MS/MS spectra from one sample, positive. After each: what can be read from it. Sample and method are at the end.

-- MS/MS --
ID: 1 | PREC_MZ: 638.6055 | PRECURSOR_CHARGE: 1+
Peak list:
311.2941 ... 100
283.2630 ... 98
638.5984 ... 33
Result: Best ion formula, uncertain: C40H80NO4+. RT 60.6 min.
Peaks: 283.2630 C18H35O2+; 311.2941 C20H39O2+

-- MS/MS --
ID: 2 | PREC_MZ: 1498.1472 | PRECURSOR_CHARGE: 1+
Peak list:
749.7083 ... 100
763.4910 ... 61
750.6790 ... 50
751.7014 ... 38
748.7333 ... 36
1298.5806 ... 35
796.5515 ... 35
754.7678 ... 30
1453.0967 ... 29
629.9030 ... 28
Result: Mass differences fit C2H7N to 1453.0967. No confident formula. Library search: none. RT 58.0 min.

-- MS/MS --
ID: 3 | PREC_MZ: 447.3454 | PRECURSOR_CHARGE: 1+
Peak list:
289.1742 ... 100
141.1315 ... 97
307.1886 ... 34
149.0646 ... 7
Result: Best ion formula, uncertain: C28H47O4+. Much of the strong signal is not assigned to this ion. RT 62.0 min.

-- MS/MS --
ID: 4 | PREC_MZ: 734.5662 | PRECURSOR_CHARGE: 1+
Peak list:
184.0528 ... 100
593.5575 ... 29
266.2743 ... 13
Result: Ion C40H81NO8P+, likely [M+H]+ of C40H80NO8P; structure open. Class: Glycerophospholipids. RT 57.7 min.

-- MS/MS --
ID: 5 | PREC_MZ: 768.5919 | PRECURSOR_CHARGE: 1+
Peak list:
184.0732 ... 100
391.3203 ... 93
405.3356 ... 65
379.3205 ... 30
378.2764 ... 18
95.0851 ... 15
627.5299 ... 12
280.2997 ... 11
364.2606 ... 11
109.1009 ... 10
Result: Best ion formula, uncertain: C44H83NO7P+. Class: Glycerophospholipids. RT 60.7 min.
Peaks: 95.0851 C7H11+; 109.1009 C8H13+; 184.0732 C5H15NO4P+; 280.2997 C19H38N+; 379.3205 C24H43O3+; 391.3203 C25H43O3+; 405.3356 C26H45O3+; 627.5299 C41H71O4+ loss of C3H12NO3P

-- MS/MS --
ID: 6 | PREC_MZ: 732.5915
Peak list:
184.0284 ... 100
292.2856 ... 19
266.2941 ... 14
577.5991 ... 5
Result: Best ion formula, uncertain: C41H83NO7P+. This scan alone may not settle the call. RT 56.4 min.
Peaks: 184.0284 C8H9O3P+•

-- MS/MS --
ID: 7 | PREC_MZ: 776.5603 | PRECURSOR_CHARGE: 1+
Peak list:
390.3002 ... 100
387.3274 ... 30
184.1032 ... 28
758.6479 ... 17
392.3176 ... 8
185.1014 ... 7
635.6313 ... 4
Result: The ion is C45H79NO7P+. Class: Glycerophospholipids. This scan alone may not settle the call. RT 57.6 min.
Peaks: 390.3002 C24H40NO3+

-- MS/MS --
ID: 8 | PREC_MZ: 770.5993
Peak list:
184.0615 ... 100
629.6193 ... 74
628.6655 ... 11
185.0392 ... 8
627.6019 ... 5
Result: Best ion formula, uncertain: C44H85NO7P+. This scan alone may not settle the call. RT 56.2 min.

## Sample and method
Organism: Homo sapiens
Acquired on: LTQ Orbitrap Velos
Preparation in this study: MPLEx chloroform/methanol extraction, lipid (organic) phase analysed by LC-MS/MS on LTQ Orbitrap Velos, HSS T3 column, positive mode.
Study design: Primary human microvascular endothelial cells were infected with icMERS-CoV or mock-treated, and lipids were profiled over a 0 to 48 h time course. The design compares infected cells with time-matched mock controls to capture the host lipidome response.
Sample metadata: extract: MPLEx chloroform phase (lipids); material: primary human microvascular endothelial cells; time: 0 h; treatment: mock infection; method: lipidomics, positive mode, HSS T3 column, LTQ Orbitrap Velos
Title: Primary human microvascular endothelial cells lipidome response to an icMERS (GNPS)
Tags: omics, lipidomics, MERS-CoV
